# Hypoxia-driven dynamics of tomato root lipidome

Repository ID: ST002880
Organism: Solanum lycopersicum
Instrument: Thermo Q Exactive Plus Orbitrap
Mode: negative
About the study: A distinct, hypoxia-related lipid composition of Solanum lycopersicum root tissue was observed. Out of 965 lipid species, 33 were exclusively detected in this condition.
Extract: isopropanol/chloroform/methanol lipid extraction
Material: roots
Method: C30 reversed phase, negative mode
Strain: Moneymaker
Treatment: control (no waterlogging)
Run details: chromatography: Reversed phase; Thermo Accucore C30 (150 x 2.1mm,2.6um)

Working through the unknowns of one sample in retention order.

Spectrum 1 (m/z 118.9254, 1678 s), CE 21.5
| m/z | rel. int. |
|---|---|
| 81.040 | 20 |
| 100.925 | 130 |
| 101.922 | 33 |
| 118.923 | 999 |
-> Likely inorganic or metal-containing ion. A better scan would help confirm this. The spectrum may be mixed.

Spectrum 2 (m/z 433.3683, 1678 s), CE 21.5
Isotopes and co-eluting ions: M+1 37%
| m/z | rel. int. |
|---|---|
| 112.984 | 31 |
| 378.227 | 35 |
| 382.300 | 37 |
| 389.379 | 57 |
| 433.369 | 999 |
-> Ion formula probably C28H49O3-.

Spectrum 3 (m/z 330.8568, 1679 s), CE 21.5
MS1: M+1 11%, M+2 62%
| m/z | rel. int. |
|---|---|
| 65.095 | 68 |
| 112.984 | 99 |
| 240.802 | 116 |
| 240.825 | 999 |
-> Likely inorganic or metal-containing ion.

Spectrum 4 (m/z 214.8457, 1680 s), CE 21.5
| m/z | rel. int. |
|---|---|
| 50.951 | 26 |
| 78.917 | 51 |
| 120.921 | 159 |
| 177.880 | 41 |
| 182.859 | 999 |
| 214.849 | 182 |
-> Likely inorganic or metal-containing ion. A better scan would help confirm this. The spectrum may be mixed.

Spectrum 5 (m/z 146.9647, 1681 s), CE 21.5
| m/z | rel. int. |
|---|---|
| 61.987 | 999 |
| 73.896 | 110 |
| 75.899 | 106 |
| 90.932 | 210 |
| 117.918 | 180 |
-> Likely inorganic or metal-containing ion. The spectrum may be mixed.

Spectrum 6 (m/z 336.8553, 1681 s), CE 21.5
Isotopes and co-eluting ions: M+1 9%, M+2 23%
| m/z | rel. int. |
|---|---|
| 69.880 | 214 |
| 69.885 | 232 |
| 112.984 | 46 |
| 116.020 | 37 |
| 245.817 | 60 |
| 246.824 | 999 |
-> Likely inorganic or metal-containing ion. A better scan would help confirm this.

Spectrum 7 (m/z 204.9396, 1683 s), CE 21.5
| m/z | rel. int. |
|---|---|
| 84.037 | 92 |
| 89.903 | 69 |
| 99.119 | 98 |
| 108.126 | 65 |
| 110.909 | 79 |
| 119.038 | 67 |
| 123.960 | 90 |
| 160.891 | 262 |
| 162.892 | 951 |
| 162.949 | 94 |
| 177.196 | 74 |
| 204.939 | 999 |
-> Likely inorganic or metal-containing ion.

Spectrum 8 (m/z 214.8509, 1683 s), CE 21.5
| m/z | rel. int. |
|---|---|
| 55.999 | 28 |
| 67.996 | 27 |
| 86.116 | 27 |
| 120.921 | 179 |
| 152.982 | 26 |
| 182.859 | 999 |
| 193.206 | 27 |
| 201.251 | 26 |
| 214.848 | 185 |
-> Likely inorganic or metal-containing ion. The spectrum may be mixed.
